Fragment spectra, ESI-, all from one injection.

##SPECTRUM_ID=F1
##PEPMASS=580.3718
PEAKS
(88.0404,36) (C3H6NO2-)
(129.0671,52) (C5H9N2O2-)
(179.1192,68) (C10H15N2O-)
(196.1457,56) (C10H18N3O-)
(214.1564,48) (C10H20N3O2-)
(253.1672,32) (C12H21N4O2-)
(271.1781,23) (C12H23N4O3-)
(285.1568,38) (C12H21N4O4-)
(295.2285,38) (C18H31O3-)
(309.1934,87) (C15H25N4O3-)
(327.2041,499) (C15H27N4O4-)
(341.2196,79) (C16H29N4O4-)
(396.2250,76) (C18H30N5O5-)
(452.2517,24) (C21H34N5O6-)
(455.3247,108) (C23H43N4O5-)
(520.3051,98)
(580.3734,999) (C29H50N5O7- precursor)
Likely formula C29H51N5O7 ([M-H]-, ion C29H50N5O7-). Confidence 0.77.

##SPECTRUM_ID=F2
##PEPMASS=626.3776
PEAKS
(98.0249,56) (C4H4NO2-)
(115.0514,86) (C4H7N2O2-)
(141.0671,71) (C6H9N2O2-)
(193.1348,44) (C11H17N2O-)
(210.1613,56) (C11H20N3O-)
(228.1720,129) (C11H22N3O2-)
(285.1934,54) (C13H25N4O3-)
(309.1928,43)
(327.2040,224) (C15H27N4O4-)
(484.2781,999) (C22H38N5O7-)
(498.2941,88) (C23H40N5O7-)
(580.3723,432) (C29H50N5O7- loss of CH2O2)
The ion is C30H52N5O9-. Class: Peptidomimetics. A better scan would help confirm this. Confidence 0.97.

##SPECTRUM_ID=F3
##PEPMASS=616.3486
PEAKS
(88.0404,78) (C3H6NO2-)
(172.1093,50) (C7H14N3O2-)
(306.2190,48) (C17H28N3O2-)
(309.1938,42) (C15H25N4O3-)
(313.1885,86) (C14H25N4O4-)
(327.2038,133) (C15H27N4O4-)
(455.3244,89) (C23H43N4O5-)
(580.3721,959) (C29H50N5O7- loss of HCl)
(616.3489,999) (C29H51ClN5O7- precursor)
Ion formula probably C29H51ClN5O7-. Confidence 0.68.

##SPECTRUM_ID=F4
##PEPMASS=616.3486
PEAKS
(88.0403,48) (C3H6NO2-)
(129.0669,68) (C5H9N2O2-)
(179.1190,88) (C10H15N2O-)
(196.1456,60) (C10H18N3O-)
(214.1560,62) (C10H20N3O2-)
(253.1670,38) (C12H21N4O2-)
(271.1780,39) (C12H23N4O3-)
(285.1564,40) (C12H21N4O4-)
(309.1933,180) (C15H25N4O3-)
(327.2039,557) (C15H27N4O4-)
(341.2195,78) (C16H29N4O4-)
(396.2250,105) (C18H30N5O5-)
(452.2536,37) (C20H39ClN3O6-)
(455.3246,211)
(580.3722,813) (C29H50N5O7- loss of HCl)
(616.3492,999) (C29H51ClN5O7- precursor)
Ion formula probably C29H51ClN5O7-. Confidence 0.69.

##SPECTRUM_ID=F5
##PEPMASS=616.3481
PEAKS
(73.0405,47) (C2H5N2O-)
(88.0403,194) (C3H6NO2-)
(115.0877,95) (C5H11N2O-)
(154.0985,72) (C7H12N3O-)
(172.1093,49) (C7H14N3O2-)
(193.1348,52) (C11H17N2O-)
(196.1461,40) (C10H18N3O-)
(210.1610,68) (C11H20N3O-)
(228.1721,91) (C11H22N3O2-)
(313.1880,87) (C14H25N4O4-)
(327.2038,102) (C15H27N4O4-)
(455.3235,102) (C23H43N4O5-)
(580.3719,999) (C29H50N5O7- loss of HCl)
(616.3475,68) (C29H51ClN5O7- precursor)
Ion formula probably C29H51ClN5O7-. Confidence 0.68.

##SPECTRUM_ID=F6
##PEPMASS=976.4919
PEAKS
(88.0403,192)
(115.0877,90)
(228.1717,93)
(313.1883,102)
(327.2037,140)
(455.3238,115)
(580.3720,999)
Small ions: 115.0877 C5H11N2O-, 88.0403 C3H6NO2-.

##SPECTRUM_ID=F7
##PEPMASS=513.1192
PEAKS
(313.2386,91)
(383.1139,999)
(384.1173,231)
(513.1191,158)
Ion formula probably C29H21O9-. A better scan would help confirm this.

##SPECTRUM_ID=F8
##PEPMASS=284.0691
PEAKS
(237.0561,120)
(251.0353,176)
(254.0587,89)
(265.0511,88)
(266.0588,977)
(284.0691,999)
Formula candidates: C12H15NO5P- (100% of fragment height); C13H15ClNO4- (100% of fragment height). If C12H15NO5P-: main product ions: 266.0588 C12H13NO4P-, 254.0587 C11H13NO4P-. Mass differences fit H2O to 266.0588.

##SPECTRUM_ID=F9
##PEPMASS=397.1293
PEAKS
(284.0692,359) (C16H12O5-•)
(285.0724,68)
(385.1295,713)
(386.1327,165)
(397.1293,999) (C22H21O7- precursor)
Likely formula C22H22O7 ([M-H]-, ion C22H21O7-). Confidence 0.72.
Structure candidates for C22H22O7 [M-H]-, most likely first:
- C=C1OCC2C(O)c3cc4c(cc3C(c3cc(OC)c(O)c(OC)c3)C12)OCO4 (0.26)
- COc1cc(C2c3cc4c(cc3C(O)C3CCC(=O)C23)OCO4)cc(OC)c1O (0.09)
- COc1cc(C2c3cc4c(cc3C(O)C3C(=O)CCC23)OCO4)cc(OC)c1O (0.04)
- none of these (0.61)

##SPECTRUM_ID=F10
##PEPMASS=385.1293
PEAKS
(108.0217,100) (C6H4O2-•)
(116.0717,816)
(124.0164,280) (C6H4O3-•)
(129.1034,999)
(135.0086,129)
(137.0244,173) (C7H5O3-)
(151.0037,512)
(152.0118,117) (C7H4O4-•)
(152.0480,264) (C8H8O3-•)
(153.0194,200) (C7H5O4-)
(163.0037,289)
(168.0432,62)
(171.1139,98)
(173.0932,175)
(178.0271,121) (C9H6O4-•)
(178.9987,128)
(185.1299,253)
(215.1040,237)
(229.1193,605)
(254.0592,58)
(269.0449,102) (C15H9O5-)
(270.0538,128) (C15H10O5-•)
(281.0464,151) (C16H9O5-)
(285.0402,219) (C15H9O6-)
(286.0476,96)
(298.0483,951) (C16H10O6-•)
(315.0502,94) (C16H11O7- loss of C5H10)
(316.0585,510) (C16H12O7-•)
(367.1196,146) (C21H19O6- loss of H2O)
(367.2603,52)
(385.1303,707) (C21H21O7- precursor)
Likely formula C21H22O7 ([M-H]-, ion C21H21O7-). Confidence 0.98.

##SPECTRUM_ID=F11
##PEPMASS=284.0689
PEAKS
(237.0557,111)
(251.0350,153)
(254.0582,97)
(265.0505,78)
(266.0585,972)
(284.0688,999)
Formula candidates: C12H15NO5P- (100% of fragment height). If C12H15NO5P-: fragments: 266.0585 C12H13NO4P-, 254.0582 C11H13NO4P-. Mass differences fit H2O to 266.0585.

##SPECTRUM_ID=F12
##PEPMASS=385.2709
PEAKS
(108.0219,34) (C6H4O2-•)
(116.0719,163) (C5H10NO2-)
(123.0090,18)
(124.0167,101) (C6H4O3-•)
(129.1036,218) (C6H13N2O-)
(135.0089,38)
(137.0243,57) (C7H5O3-)
(151.0038,166)
(152.0116,38) (C7H4O4-•)
(152.0480,92) (C8H8O3-•)
(153.0196,62) (C7H5O4-)
(163.0038,68)
(168.0426,14)
(171.1139,26) (C8H15N2O2-)
(173.0934,33) (C7H13N2O3-)
(178.0274,38) (C9H6O4-•)
(178.9988,41)
(185.1298,50) (C9H17N2O2-)
(215.1040,59) (C9H15N2O4-)
(229.1196,102) (C10H17N2O4-)
(254.0584,16)
(269.0457,44)
(270.0536,38)
(281.0457,47)
(285.0408,68)
(286.0482,32)
(298.0484,323)
(315.0507,29)
(316.0588,161)
(367.1195,42)
(385.2713,999) (C20H37N2O5- precursor)
Likely formula C20H38N2O5 ([M-H]-, ion C20H37N2O5-). Class: Carboxylic acids and derivatives. A better scan would help confirm this. Confidence 0.91.
Structure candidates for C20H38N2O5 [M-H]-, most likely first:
- CCCCCCCCCCC(O)CC(=O)NCC(=O)NC(C(=O)O)C(C)C (in silico) (0.14)
- CCCCCCCCCC(O)CC(=O)NC(C)C(=O)NC(C(=O)O)C(C)C (in silico) (0.04)
- none of these (0.82)

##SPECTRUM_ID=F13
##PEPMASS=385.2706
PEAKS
(108.0218,24)
(112.0404,14) (C5H6NO2-)
(116.0718,178) (C5H10NO2-)
(124.0166,70) (C6H4O3-•)
(129.1035,248) (C6H13N2O-)
(135.0084,29)
(137.0243,37) (C7H5O3-)
(151.0037,113)
(152.0118,23)
(152.0479,66) (C8H8O3-•)
(153.0192,42) (C7H5O4-)
(163.0036,57)
(168.0424,12)
(171.1136,27) (C8H15N2O2-)
(173.0933,34) (C7H13N2O3-)
(178.0272,28) (C9H6O4-•)
(178.9988,24)
(185.1295,62) (C9H17N2O2-)
(215.1044,56) (C9H15N2O4-)
(229.1194,133) (C10H17N2O4-)
(253.0514,11)
(269.0459,25)
(270.0527,23)
(281.0453,35)
(285.0399,51)
(286.0490,20)
(298.0482,192)
(315.0502,18)
(316.0584,98)
(367.1194,26)
(367.2599,14) (C20H35N2O4- loss of H2O)
(385.2710,999) (C20H37N2O5- precursor)
Likely formula C20H38N2O5 ([M-H]-, ion C20H37N2O5-). Class: Carboxylic acids and derivatives. A better scan would help confirm this. Confidence 0.91.
Structure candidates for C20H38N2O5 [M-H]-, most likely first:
- CCCCCCCCCCC(O)CC(=O)NCC(=O)NC(C(=O)O)C(C)C (in silico) (0.14)
- CCCCCCCCCC(O)CC(=O)NC(C)C(=O)NC(C(=O)O)C(C)C (in silico) (0.04)
- none of these (0.82)

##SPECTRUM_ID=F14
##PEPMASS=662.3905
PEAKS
(385.2706,160) (C20H37N2O5-)
(386.2741,37)
(626.4133,270) (C31H56N5O8- loss of HCl)
(627.4166,94)
(628.4194,21)
(662.3904,999) (C31H57ClN5O8- precursor)
Likely formula C31H57N5O8 ([M+Cl]-, ion C31H57ClN5O8-). A better scan would help confirm this. Confidence 0.88.
Structure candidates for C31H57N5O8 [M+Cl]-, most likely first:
- CCCCCCC(C)C(O)CC(=O)NCC(=O)NC(C(=O)NC(CC(C)C)C(=O)NC(C)C(=O)NC(C)C(=O)OC)C(C)C (in silico) (0.12)
- none of these (0.88)

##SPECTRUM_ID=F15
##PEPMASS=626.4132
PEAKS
(129.1031,163) (C6H13N2O-)
(141.0667,187) (C6H9N2O2-)
(228.1713,156) (C11H22N3O2-)
(341.2194,195) (C16H29N4O4-)
(484.2774,332) (C22H38N5O7-)
(498.2931,999) (C23H40N5O7-)
Likely formula C31H57N5O8 ([M-H]-, ion C31H56N5O8-). Confidence 0.73.

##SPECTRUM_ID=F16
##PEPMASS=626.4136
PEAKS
(129.0672,82) (C5H9N2O2-)
(228.1720,123) (C11H22N3O2-)
(341.2197,169) (C16H29N4O4-)
(484.2781,385) (C22H38N5O7-)
(498.2939,999) (C23H40N5O7-)
(626.4151,680) (C31H56N5O8- precursor)
Likely formula C31H57N5O8 ([M-H]-, ion C31H56N5O8-). Confidence 0.73.
